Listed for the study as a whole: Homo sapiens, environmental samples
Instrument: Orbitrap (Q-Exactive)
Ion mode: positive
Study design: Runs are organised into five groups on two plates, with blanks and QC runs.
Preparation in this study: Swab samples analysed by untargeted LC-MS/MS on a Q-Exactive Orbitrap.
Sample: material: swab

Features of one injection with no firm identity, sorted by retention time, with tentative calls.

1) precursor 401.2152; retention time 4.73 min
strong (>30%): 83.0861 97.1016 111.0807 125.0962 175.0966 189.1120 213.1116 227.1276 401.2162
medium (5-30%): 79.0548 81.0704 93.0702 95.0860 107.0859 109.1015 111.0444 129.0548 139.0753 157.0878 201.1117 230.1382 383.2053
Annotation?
Tentatively (AA-BD)2 cylic, O=C1CCCCC(=O)OCCCCOC(=O)CCCCC(=O)OCCCCO1 (C20H32O8, [M+H]+). A better scan would help confirm this.
Chance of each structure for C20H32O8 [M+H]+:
  (AA-BD)2 cylic, O=C1CCCCC(=O)OCCCCOC(=O)CCCCC(=O)OCCCCO1 0.67
  none of these 0.33
Assigned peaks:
  401.2162 C20H33O8+ precursor
  383.2053 C20H31O7+ (loss of H2O)
  227.1276 C12H19O4+ (loss of C8H14O4)
  213.1116 C11H17O4+ (loss of C9H16O4)
  201.1117 C10H17O4+
  189.1120 C9H17O4+
  175.0966 C8H15O4+
  139.0753 C8H11O2+
  129.0548 C6H9O3+
  125.0962 C8H13O+
  111.0807 C7H11O+
  111.0444 C6H7O2+
  109.1015 C8H13+
  107.0859 C8H11+
  97.1016 C7H13+
  95.0860 C7H11+
  93.0702 C7H9+
  83.0861 C6H11+
  81.0704 C6H9+
  79.0548 C6H7+

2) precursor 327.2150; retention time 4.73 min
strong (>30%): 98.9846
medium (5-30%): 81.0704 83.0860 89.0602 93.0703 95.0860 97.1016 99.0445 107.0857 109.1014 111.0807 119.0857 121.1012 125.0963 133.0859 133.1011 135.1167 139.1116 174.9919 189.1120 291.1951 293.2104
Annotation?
Best ion formula, uncertain: C18H31O5+.
Assigned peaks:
  291.1951 C18H27O3+ (loss of 2 H2O)
  189.1120 C9H17O4+ (loss of C9H14O)
  139.1116 C9H15O+ (loss of C9H16O4)
  135.1167 C10H15+ (loss of C8H16O5)
  125.0963 C8H13O+
  121.1012 C9H13+
  119.0857 C9H11+
  111.0807 C7H11O+
  109.1014 C8H13+
  107.0857 C8H11+
  99.0445 C5H7O2+
  97.1016 C7H13+
  95.0860 C7H11+
  93.0703 C7H9+
  83.0860 C6H11+
  81.0704 C6H9+

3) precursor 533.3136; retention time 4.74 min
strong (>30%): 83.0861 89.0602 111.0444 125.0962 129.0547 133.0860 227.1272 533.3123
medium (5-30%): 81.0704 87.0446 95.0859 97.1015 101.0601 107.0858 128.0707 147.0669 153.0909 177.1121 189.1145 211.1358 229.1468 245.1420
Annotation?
Best ion formula, uncertain: C30H45O8+. A better scan would help confirm this.
Assigned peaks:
  533.3123 C30H45O8+ precursor
  227.1272 C12H19O4+
  153.0909 C9H13O2+
  129.0547 C6H9O3+
  125.0962 C8H13O+
  111.0444 C6H7O2+
  107.0858 C8H11+
  101.0601 C5H9O2+
  97.1015 C7H13+
  95.0859 C7H11+
  87.0446 C4H7O2+
  83.0861 C6H11+
  81.0704 C6H9+

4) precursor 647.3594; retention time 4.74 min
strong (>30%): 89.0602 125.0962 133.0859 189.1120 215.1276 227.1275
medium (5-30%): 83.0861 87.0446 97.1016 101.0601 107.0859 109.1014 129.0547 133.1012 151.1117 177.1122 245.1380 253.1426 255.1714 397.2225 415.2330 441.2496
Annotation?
Best ion formula, uncertain: C32H55O13+. Another ion of the same compound would help confirm this.
Assigned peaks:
  441.2496 C23H37O8+
  415.2330 C21H35O8+
  397.2225 C21H33O7+
  245.1380 C12H21O5+
  227.1275 C12H19O4+
  215.1276 C11H19O4+
  189.1120 C9H17O4+
  151.1117 C10H15O+
  129.0547 C6H9O3+
  125.0962 C8H13O+
  109.1014 C8H13+
  107.0859 C8H11+
  101.0601 C5H9O2+
  97.1016 C7H13+
  89.0602 C4H9O2+
  87.0446 C4H7O2+
  83.0861 C6H11+

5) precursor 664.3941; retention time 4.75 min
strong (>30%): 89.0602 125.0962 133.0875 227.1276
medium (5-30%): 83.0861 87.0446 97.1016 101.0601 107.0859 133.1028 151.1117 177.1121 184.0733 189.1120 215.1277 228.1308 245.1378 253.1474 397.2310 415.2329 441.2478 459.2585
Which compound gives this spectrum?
C32H58NO13+; most likely C32H54O13 as [M+NH4]+. No structure assigned. A better scan would help confirm this.
Assigned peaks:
  459.2585 C23H39O9+
  441.2478 C23H37O8+
  415.2329 C21H35O8+
  253.1474 C17H19NO+•
  245.1378 C12H21O5+
  227.1276 C12H19O4+
  215.1277 C11H19O4+
  189.1120 C9H17O4+
  184.0733 C9H12O4+•
  151.1117 C10H15O+
  125.0962 C8H13O+
  107.0859 C8H11+
  101.0601 C5H9O2+
  97.1016 C7H13+
  89.0602 C4H9O2+
  87.0446 C4H7O2+
  83.0861 C6H11+

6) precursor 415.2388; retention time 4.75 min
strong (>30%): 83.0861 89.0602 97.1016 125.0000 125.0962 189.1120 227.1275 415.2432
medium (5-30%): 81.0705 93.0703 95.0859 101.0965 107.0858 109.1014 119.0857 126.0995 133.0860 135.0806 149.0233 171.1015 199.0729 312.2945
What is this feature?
Fragments with one fitting formula: 119.0857 C9H11+, 109.1014 C8H13+, 107.0858 C8H11+, 101.0965 C6H13O+, 97.1016 C7H13+, 95.0859 C7H11+, 93.0703 C7H9+, 89.0602 C4H9O2+, 83.0861 C6H11+, 81.0705 C6H9+. Formula: undetermined. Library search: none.

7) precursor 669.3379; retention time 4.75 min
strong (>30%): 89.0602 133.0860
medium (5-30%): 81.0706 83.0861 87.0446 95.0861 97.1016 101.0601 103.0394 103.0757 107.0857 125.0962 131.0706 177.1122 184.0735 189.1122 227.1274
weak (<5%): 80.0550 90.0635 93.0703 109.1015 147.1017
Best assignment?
Fragments with one fitting formula: 107.0857 C8H11+, 103.0757 C5H11O2+, 103.0394 C4H7O3+, 101.0601 C5H9O2+, 97.1016 C7H13+, 95.0861 C7H11+, 89.0602 C4H9O2+, 87.0446 C4H7O2+, 83.0861 C6H11+, 81.0706 C6H9+. Formula: undetermined. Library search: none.

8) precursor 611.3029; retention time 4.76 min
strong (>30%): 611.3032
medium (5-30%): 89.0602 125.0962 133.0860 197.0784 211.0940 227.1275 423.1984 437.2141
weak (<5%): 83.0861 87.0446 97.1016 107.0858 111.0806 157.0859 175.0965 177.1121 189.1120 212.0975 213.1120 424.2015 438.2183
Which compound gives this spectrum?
Best ion formula, uncertain: C29H48NaO12+.
Assigned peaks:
  611.3032 C29H48NaO12+ precursor
  437.2141 C21H34NaO8+ (loss of C8H14O4)
  423.1984 C20H32NaO8+ (loss of C9H16O4)
  227.1275 C12H19O4+
  213.1120 C11H17O4+
  211.0940 C9H16NaO4+
  197.0784 C8H14NaO4+
  189.1120 C9H17O4+
  175.0965 C8H15O4+
  157.0859 C8H13O3+
  125.0962 C8H13O+
  111.0806 C7H11O+
  107.0858 C8H11+
  97.1016 C7H13+
  89.0602 C4H9O2+
  87.0446 C4H7O2+
  83.0861 C6H11+

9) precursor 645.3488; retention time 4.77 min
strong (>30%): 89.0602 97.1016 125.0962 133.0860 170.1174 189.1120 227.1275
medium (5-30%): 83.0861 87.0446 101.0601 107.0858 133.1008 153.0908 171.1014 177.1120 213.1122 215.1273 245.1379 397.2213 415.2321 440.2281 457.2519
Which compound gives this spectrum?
Best ion formula, uncertain: C32H53O13+. Another ion of the same compound would help confirm this.
Assigned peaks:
  415.2321 C21H35O8+
  397.2213 C21H33O7+
  245.1379 C12H21O5+
  227.1275 C12H19O4+
  215.1273 C11H19O4+
  213.1122 C11H17O4+
  189.1120 C9H17O4+
  171.1014 C9H15O3+
  153.0908 C9H13O2+
  125.0962 C8H13O+
  107.0858 C8H11+
  101.0601 C5H9O2+
  97.1016 C7H13+
  89.0602 C4H9O2+
  87.0446 C4H7O2+
  83.0861 C6H11+

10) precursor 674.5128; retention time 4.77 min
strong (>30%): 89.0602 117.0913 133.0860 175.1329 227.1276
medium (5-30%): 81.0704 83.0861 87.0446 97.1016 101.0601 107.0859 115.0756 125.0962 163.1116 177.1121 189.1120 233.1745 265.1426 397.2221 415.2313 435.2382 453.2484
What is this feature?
Fragments with one fitting formula: 107.0859 C8H11+, 101.0601 C5H9O2+, 97.1016 C7H13+, 89.0602 C4H9O2+, 87.0446 C4H7O2+, 83.0861 C6H11+, 81.0704 C6H9+. Formula: undetermined. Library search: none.

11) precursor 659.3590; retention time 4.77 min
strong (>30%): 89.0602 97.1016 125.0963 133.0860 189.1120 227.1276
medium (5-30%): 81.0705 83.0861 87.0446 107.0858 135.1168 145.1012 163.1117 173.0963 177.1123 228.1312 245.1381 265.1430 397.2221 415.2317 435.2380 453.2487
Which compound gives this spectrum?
Best ion formula, uncertain: C31H56NaO13+. This spectrum alone may not be enough to confirm it.
Assigned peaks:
  453.2487 C22H38NaO8+
  435.2380 C22H36NaO7+
  245.1381 C12H21O5+
  227.1276 C12H19O4+
  189.1120 C9H17O4+
  173.0963 C12H13O+
  163.1117 C11H15O+
  145.1012 C11H13+
  135.1168 C10H15+
  125.0963 C8H13O+
  107.0858 C8H11+
  97.1016 C7H13+
  89.0602 C4H9O2+
  87.0446 C4H7O2+
  83.0861 C6H11+
  81.0705 C6H9+

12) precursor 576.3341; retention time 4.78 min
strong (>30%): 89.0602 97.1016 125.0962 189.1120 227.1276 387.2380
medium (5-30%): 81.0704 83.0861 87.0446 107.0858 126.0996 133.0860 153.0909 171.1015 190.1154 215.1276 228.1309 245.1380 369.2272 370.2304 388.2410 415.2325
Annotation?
Fragments with one fitting formula: 107.0858 C8H11+, 97.1016 C7H13+, 89.0602 C4H9O2+, 87.0446 C4H7O2+, 83.0861 C6H11+, 81.0704 C6H9+. Formula: undetermined. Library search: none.

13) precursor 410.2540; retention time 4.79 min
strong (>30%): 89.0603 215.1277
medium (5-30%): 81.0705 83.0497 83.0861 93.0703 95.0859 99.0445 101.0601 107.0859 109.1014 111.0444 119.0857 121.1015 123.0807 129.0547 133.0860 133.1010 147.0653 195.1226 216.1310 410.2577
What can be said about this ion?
C22H36NO6+; most likely C22H32O6 as [M+NH4]+. No structure assigned.
Assigned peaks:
  410.2577 C22H36NO6+ precursor
  215.1277 C11H19O4+ (loss of C11H17NO2)
  195.1226 C8H19O5+
  147.0653 C6H11O4+
  129.0547 C6H9O3+
  123.0807 C8H11O+
  121.1015 C9H13+
  119.0857 C9H11+
  111.0444 C6H7O2+
  109.1014 C8H13+
  107.0859 C8H11+
  101.0601 C5H9O2+
  99.0445 C5H7O2+
  95.0859 C7H11+
  93.0703 C7H9+
  83.0861 C6H11+
  83.0497 C5H7O+
  81.0705 C6H9+

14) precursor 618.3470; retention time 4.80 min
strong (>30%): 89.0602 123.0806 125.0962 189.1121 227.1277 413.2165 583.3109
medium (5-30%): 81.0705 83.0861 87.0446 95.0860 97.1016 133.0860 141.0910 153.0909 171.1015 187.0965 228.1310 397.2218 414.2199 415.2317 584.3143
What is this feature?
Best ion formula, uncertain: C30H52NO12+. Another ion of the same compound would help confirm this.
Assigned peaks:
  583.3109 C30H47O11+ (loss of H2O + NH3)
  415.2317 C21H35O8+
  413.2165 C21H33O8+
  397.2218 C21H33O7+
  227.1277 C12H19O4+
  189.1121 C9H17O4+
  187.0965 C9H15O4+
  171.1015 C9H15O3+
  153.0909 C9H13O2+
  141.0910 C8H13O2+
  125.0962 C8H13O+
  123.0806 C8H11O+
  97.1016 C7H13+
  95.0860 C7H11+
  89.0602 C4H9O2+
  87.0446 C4H7O2+
  83.0861 C6H11+
  81.0705 C6H9+

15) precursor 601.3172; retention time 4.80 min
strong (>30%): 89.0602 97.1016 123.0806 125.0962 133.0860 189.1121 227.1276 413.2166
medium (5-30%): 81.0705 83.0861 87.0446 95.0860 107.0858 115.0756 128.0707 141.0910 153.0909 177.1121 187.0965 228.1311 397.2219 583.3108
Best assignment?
Losses from the precursor: H2O to 583.3108. Fragments with one fitting formula: 107.0858 C8H11+, 97.1016 C7H13+, 95.0860 C7H11+, 89.0602 C4H9O2+, 87.0446 C4H7O2+, 83.0861 C6H11+, 81.0705 C6H9+. Formula: undetermined. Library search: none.
